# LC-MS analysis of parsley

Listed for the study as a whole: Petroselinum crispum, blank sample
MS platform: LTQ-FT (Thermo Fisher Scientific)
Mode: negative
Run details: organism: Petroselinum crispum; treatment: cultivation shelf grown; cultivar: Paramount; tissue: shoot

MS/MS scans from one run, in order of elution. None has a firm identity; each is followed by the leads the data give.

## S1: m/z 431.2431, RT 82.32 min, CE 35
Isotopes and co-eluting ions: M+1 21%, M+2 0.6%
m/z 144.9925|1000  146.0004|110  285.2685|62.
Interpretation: Composition C25H35O6-; not identified further. This scan alone may not settle the call. Much of the strong signal is not assigned to this ion.

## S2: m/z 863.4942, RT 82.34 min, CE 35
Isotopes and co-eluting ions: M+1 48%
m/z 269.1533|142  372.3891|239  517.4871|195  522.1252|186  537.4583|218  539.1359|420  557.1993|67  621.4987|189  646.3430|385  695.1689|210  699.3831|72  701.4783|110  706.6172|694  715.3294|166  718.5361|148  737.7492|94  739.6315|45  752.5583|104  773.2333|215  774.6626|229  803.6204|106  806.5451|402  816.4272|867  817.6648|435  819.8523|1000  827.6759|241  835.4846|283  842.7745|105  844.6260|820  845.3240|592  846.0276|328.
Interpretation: Ion formula probably C50H71O12-. This ion alone may not settle the call. Much of the strong signal is not assigned to this ion.

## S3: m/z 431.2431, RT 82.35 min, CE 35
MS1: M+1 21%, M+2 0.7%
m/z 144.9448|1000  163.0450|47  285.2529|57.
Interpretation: Composition C25H35O6-; not identified further. This scan alone may not settle the call. Much of the strong signal is not assigned to this ion.

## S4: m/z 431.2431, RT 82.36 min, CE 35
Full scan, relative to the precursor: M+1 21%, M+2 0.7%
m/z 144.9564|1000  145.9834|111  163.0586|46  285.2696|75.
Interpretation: Composition C25H35O6-; not identified further. This scan alone may not settle the call. Much of the strong signal is not assigned to this ion.

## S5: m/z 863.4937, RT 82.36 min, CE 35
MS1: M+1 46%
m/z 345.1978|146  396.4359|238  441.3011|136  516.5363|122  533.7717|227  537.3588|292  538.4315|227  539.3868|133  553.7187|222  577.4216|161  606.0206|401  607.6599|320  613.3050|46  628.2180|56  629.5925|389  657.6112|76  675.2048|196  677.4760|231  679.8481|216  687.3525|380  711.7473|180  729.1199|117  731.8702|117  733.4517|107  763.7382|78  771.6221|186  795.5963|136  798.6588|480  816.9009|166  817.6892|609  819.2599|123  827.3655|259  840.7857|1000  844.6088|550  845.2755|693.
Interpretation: Ion formula probably C50H71O12-. This ion alone may not settle the call. Much of the strong signal is not assigned to this ion.

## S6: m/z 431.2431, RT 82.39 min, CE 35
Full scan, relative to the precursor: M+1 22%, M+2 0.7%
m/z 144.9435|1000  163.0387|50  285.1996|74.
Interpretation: Composition C25H35O6-; not identified further. This scan alone may not settle the call. Much of the strong signal is not assigned to this ion.

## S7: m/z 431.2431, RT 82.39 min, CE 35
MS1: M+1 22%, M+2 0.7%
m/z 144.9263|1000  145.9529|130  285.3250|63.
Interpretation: Composition C25H35O6-; not identified further. This scan alone may not settle the call. Much of the strong signal is not assigned to this ion.

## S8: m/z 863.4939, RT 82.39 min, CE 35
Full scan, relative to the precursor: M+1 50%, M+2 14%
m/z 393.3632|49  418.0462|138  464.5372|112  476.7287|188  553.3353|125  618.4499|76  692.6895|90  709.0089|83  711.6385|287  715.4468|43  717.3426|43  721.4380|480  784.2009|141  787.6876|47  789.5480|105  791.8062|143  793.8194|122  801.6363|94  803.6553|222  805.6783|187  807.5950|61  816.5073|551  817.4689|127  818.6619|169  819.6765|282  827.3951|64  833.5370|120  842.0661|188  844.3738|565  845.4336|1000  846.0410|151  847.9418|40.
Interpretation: Ion formula probably C50H71O12-. This ion alone may not settle the call. Much of the strong signal is not assigned to this ion.

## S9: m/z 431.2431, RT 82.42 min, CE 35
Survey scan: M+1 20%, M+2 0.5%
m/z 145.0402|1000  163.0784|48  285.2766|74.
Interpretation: Composition C25H35O6-; not identified further. This scan alone may not settle the call. Much of the strong signal is not assigned to this ion.

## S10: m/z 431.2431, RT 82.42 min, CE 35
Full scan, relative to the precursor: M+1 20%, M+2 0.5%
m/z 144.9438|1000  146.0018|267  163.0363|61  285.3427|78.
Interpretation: Composition C25H35O6-; not identified further. This scan alone may not settle the call. Much of the strong signal is not assigned to this ion.

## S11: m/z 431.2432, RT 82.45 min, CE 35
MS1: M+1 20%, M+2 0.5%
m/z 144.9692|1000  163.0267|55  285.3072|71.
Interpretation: Composition C25H35O6-; not identified further. This scan alone may not settle the call. Much of the strong signal is not assigned to this ion.

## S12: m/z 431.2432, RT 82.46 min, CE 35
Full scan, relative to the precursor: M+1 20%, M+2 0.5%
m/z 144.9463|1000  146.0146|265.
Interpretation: Composition C25H35O6-; not identified further. This scan alone may not settle the call. Much of the strong signal is not assigned to this ion.

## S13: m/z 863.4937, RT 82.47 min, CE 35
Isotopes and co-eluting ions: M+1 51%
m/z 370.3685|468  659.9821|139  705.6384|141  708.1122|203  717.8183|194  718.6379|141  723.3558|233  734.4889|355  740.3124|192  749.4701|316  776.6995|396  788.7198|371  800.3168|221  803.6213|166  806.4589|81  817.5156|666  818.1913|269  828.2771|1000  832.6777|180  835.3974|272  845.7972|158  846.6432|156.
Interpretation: Ion formula probably C50H71O12-. This ion alone may not settle the call. Much of the strong signal is not assigned to this ion.

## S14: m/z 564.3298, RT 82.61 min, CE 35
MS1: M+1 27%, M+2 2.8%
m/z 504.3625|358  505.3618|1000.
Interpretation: Composition C27H51NO9P-; not identified further. This scan alone may not settle the call.

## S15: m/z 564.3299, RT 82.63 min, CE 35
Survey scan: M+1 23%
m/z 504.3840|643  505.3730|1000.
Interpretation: Composition C27H51NO9P-; not identified further. This scan alone may not settle the call. Much of the strong signal is not assigned to this ion.

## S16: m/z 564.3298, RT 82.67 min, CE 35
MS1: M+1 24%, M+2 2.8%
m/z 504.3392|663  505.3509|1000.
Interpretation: Composition C27H51NO9P-; not identified further. This scan alone may not settle the call. Much of the strong signal is not assigned to this ion.
